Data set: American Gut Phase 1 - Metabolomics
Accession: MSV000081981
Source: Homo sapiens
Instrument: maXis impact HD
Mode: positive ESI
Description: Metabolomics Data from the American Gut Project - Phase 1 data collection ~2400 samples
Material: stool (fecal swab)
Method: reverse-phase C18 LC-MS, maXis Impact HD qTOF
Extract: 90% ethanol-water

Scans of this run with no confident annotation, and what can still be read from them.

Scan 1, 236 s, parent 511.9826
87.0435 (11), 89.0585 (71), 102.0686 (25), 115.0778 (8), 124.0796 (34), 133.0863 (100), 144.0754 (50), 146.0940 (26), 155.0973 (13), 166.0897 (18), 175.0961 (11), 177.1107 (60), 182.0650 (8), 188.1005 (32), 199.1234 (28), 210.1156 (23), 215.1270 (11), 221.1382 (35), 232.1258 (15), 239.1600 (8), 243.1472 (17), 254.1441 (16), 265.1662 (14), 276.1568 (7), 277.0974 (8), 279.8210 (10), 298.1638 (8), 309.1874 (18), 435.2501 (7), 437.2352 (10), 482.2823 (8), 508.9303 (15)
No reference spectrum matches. No confident formula. Fragments with one fitting formula: 133.0863 C6H13O3+, 87.0435 C4H7O2+. Possible markers: 133.0863 (polyethylene glycol unit).

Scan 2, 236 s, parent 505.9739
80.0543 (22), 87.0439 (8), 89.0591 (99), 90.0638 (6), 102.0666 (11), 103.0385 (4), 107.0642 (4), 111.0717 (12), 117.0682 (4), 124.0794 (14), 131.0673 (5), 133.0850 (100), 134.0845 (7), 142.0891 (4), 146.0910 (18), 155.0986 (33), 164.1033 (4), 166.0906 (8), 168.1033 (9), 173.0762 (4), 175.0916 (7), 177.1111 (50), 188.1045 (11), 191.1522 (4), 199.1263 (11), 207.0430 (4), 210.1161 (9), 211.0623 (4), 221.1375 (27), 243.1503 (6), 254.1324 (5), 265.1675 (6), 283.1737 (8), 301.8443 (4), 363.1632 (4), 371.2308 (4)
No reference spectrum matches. No confident formula. Fragments with one fitting formula: 89.0591 C4H9O2+, 87.0439 C4H7O2+. Possible markers: 89.0591 (polyethylene glycol unit).

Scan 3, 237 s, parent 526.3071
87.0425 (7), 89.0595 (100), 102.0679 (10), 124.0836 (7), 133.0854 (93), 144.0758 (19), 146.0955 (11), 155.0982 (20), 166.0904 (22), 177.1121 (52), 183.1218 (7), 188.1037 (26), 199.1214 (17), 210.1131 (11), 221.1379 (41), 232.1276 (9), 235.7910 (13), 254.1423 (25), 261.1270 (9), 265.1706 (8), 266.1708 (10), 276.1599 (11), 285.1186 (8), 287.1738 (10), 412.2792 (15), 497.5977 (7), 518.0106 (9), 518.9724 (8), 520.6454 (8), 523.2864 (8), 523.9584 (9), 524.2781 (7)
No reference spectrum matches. No confident formula. Fragments with one fitting formula: 146.0955 C10H12N+, 144.0758 C5H10N3O2+, 89.0595 C4H9O2+. Possible markers: 89.0595 (polyethylene glycol unit).

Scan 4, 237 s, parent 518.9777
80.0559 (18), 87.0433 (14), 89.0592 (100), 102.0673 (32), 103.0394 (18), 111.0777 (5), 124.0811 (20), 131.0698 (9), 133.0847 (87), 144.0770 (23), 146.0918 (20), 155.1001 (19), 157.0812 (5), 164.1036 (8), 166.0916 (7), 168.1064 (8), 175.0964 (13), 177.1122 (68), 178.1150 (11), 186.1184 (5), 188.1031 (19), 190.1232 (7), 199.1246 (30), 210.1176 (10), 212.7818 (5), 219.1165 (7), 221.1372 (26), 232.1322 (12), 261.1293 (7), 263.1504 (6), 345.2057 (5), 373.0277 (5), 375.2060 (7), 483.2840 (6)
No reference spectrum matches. No confident formula. Fragments with one fitting formula: 146.0918 C5H12N3O2+, 103.0394 C4H7O3+, 89.0592 C4H9O2+, 87.0433 C4H7O2+. Possible markers: 89.0592 (polyethylene glycol unit).

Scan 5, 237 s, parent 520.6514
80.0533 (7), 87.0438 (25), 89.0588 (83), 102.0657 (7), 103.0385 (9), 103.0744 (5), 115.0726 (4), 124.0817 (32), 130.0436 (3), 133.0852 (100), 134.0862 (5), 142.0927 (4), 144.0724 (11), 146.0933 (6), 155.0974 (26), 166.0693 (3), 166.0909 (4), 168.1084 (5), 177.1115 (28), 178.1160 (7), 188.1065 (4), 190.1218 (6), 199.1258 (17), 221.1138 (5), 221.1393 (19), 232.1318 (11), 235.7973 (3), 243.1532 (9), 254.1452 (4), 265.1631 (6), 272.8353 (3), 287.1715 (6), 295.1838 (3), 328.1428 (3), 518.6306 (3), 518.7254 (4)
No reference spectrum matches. No confident formula. Fragments with one fitting formula: 103.0385 C4H7O3+, 102.0657 C3H8N3O+, 89.0588 C4H9O2+, 87.0438 C4H7O2+. Possible markers: 89.0588 (polyethylene glycol unit).

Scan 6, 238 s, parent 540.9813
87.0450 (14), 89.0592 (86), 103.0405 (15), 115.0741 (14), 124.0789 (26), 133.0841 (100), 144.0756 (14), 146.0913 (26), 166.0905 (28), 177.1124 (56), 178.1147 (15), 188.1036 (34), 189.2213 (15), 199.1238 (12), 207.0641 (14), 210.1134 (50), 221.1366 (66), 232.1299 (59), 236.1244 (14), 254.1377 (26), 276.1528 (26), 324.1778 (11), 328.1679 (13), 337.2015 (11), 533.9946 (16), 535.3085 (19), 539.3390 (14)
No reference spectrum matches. No confident formula. Fragments with one fitting formula: 146.0913 C5H12N3O2+, 144.0756 C5H10N3O2+, 89.0592 C4H9O2+. Possible markers: 89.0592 (polyethylene glycol unit).

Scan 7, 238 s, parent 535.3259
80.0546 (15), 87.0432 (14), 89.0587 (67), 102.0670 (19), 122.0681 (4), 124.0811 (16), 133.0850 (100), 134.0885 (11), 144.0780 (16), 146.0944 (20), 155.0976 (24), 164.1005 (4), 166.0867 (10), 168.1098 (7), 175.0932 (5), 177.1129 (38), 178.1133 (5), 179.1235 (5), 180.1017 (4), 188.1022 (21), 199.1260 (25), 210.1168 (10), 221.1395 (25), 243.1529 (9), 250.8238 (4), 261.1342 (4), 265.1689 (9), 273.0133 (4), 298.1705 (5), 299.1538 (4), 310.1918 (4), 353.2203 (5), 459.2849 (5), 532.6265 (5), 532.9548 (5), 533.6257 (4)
Tentative composition C30H47O8+. A better scan would help confirm this. (p = 0.76).
Peak formulas, by exact mass: 87.0432 C4H7O2+

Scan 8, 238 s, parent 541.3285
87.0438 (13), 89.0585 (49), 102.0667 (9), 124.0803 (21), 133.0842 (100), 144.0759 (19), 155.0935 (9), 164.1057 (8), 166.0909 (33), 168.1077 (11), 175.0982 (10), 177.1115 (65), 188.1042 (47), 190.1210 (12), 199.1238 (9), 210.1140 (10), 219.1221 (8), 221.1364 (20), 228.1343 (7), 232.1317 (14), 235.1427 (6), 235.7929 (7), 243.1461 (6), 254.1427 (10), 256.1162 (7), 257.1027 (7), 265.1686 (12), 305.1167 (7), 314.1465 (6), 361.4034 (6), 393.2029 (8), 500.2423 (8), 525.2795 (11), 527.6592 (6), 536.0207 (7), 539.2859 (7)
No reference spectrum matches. No confident formula. Fragments with one fitting formula: 144.0759 C5H10N3O2+, 87.0438 C4H7O2+.

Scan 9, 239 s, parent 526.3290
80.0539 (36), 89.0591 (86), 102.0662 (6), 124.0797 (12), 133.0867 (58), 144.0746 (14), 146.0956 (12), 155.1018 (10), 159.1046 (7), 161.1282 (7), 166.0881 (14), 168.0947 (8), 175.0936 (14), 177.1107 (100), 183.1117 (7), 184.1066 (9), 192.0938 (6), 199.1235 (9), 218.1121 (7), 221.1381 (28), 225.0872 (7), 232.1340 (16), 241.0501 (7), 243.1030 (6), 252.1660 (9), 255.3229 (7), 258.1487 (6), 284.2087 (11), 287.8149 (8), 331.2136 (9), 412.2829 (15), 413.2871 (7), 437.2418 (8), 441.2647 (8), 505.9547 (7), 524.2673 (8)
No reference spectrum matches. No confident formula. Fragments with one fitting formula: 161.1282 C7H17N2O2+, 146.0956 C10H12N+, 89.0591 C4H9O2+. Possible markers: 89.0591 (polyethylene glycol unit).

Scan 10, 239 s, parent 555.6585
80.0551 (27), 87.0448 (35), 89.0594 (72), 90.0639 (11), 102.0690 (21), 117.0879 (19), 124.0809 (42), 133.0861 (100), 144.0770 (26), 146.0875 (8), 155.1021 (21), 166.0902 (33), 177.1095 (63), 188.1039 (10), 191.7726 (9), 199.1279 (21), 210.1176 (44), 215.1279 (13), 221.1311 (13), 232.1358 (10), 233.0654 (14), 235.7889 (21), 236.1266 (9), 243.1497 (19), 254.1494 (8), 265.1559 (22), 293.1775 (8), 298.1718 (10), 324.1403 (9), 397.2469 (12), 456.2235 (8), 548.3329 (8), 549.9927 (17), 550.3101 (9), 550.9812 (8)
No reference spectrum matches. No confident formula. Fragments with one fitting formula: 133.0861 C6H13O3+, 89.0594 C4H9O2+. Possible markers: 133.0861 (polyethylene glycol unit), 89.0594 (polyethylene glycol unit).

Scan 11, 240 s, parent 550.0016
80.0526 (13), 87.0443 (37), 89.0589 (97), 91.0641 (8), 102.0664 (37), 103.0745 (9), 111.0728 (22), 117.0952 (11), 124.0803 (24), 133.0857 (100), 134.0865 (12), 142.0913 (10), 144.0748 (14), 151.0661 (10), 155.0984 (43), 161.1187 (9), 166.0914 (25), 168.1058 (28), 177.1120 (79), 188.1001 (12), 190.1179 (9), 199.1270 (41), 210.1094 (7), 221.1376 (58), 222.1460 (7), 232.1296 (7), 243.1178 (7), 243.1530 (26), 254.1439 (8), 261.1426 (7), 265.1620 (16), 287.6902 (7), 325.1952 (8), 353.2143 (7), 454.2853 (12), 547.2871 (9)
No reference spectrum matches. No confident formula. Fragments with one fitting formula: 133.0857 C6H13O3+, 89.0589 C4H9O2+, 87.0443 C4H7O2+. Possible markers: 133.0857 (polyethylene glycol unit), 89.0589 (polyethylene glycol unit).

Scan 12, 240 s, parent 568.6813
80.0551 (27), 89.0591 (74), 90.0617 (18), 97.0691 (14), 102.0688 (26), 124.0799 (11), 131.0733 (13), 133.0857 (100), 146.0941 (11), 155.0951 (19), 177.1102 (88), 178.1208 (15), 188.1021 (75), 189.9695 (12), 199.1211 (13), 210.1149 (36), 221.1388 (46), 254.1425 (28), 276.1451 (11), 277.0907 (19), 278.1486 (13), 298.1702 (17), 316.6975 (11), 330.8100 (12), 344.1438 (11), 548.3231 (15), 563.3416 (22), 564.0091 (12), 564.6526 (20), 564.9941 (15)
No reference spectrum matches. No confident formula. Fragments with one fitting formula: 133.0857 C6H13O3+, 89.0591 C4H9O2+. Possible markers: 133.0857 (polyethylene glycol unit), 89.0591 (polyethylene glycol unit).

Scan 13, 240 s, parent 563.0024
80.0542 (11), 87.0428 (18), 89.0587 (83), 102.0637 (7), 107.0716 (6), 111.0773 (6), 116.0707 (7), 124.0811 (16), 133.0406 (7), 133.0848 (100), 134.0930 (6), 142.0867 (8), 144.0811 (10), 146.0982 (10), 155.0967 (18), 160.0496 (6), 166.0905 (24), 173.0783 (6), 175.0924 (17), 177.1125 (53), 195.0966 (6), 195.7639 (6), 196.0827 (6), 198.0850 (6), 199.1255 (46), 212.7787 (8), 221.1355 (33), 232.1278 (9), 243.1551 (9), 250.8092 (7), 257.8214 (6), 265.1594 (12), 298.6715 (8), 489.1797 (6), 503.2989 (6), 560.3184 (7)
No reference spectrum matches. No confident formula. Fragments with one fitting formula: 144.0811 C10H10N+, 142.0867 C7H12NO2+, 116.0707 C5H10NO2+, 89.0587 C4H9O2+. Possible markers: 89.0587 (polyethylene glycol unit).

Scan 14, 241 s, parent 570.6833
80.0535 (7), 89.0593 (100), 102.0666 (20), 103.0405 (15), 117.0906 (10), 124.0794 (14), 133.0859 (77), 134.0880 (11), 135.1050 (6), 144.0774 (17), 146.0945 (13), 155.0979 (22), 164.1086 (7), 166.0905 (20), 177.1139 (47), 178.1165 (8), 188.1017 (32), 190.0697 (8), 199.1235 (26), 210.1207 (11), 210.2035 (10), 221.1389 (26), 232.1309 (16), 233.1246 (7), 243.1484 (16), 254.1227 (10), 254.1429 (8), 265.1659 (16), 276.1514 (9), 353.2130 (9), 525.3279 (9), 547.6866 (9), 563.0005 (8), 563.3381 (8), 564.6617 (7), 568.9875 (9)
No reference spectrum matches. No confident formula. Fragments with one fitting formula: 133.0859 C6H13O3+, 89.0593 C4H9O2+. Possible markers: 133.0859 (polyethylene glycol unit), 89.0593 (polyethylene glycol unit).

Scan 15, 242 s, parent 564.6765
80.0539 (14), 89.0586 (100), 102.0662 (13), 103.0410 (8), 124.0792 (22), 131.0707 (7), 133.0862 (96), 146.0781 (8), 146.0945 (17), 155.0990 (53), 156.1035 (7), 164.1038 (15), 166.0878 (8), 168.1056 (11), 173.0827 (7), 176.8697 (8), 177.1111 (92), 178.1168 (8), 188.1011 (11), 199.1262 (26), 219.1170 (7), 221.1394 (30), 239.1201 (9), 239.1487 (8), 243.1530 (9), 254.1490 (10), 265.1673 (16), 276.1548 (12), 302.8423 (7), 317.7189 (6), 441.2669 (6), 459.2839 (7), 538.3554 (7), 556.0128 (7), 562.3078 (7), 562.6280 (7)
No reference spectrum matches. No confident formula. Fragments with one fitting formula: 133.0862 C6H13O3+, 131.0707 C6H11O3+, 89.0586 C4H9O2+. Possible markers: 133.0862 (polyethylene glycol unit), 89.0586 (polyethylene glycol unit).

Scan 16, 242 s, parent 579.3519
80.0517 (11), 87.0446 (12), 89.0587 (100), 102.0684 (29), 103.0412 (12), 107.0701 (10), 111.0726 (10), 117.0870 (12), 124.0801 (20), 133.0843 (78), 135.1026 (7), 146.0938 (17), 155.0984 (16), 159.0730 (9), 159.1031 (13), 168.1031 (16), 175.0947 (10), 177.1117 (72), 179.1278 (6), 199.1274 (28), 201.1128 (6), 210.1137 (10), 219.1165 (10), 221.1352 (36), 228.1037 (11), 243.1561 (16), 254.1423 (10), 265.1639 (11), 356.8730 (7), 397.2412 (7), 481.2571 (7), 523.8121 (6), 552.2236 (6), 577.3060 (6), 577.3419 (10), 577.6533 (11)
Tentative composition C32H51O9+. A better scan would help confirm this. Much of the strong signal is not assigned to this ion.
